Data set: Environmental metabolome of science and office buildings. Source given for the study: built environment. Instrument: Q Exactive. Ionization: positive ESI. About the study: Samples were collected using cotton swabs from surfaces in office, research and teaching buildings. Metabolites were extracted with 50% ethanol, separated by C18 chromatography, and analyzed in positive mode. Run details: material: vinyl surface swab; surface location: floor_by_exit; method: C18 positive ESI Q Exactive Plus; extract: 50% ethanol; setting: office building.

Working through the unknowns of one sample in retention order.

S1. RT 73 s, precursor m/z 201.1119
81.070   49 = C6H9+ (loss of C4H8O4) / 95.049   29 = C6H7O+ (loss of C4H10O3) / 95.085   50 = C7H11+ (loss of C3H6O4) / 97.065   40 = C6H9O+ (loss of C4H8O3) / 99.044   82 = C5H7O2+ (loss of C5H10O2) / 119.085   32 = C9H11+ (loss of CH6O4) / 123.080   47 = C8H11O+ (loss of C2H6O3) / 131.974   100 / 137.096   49 = C9H13O+ (loss of CH2O2 + H2O) / 141.091   37 = C8H13O2+ (loss of C2H4O2) / 149.985   70 / 155.107   36 = C9H15O2+ (loss of CH2O2) / 159.970   67 / 165.091   66 = C10H13O2+ (loss of 2 H2O) / 169.049   33 / 177.980   76 / 183.101   82 = C10H15O3+ (loss of H2O) / 201.110   44 = precursor
-> Tentative composition C10H17O4+. This scan alone may not settle the call.

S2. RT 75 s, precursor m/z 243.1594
81.070   44 = C6H9+ (loss of C7H14O4) / 95.049   73 = C6H7O+ (loss of C7H16O3) / 95.085   49 = C7H11+ (loss of C6H12O4) / 99.044   53 = C5H7O2+ (loss of C8H16O2) / 109.065   45 = C7H9O+ (loss of C6H14O3) / 113.060   40 = C6H9O2+ (loss of C7H14O2) / 114.091   67 / 123.080   52 = C8H11O+ (loss of C5H12O3) / 140.047   40 = C7H8O3+• / 149.095   30 = C10H13O+ (loss of C3H10O3) / 155.070   100 = C8H11O3+ (loss of C5H12O) / 178.974   41 / 179.049   36 / 181.049   41 / 207.101   52 / 207.139   40 = C13H19O2+ (loss of 2 H2O) / 225.074   32 / 226.143   39
-> Likely formula C13H22O4 ([M+H]+, ion C13H23O4+).

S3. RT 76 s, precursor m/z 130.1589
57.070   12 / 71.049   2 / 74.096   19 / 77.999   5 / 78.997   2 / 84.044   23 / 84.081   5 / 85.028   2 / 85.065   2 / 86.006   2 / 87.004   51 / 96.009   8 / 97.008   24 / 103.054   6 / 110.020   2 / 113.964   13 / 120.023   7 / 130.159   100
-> Tentative composition C8H20N+.
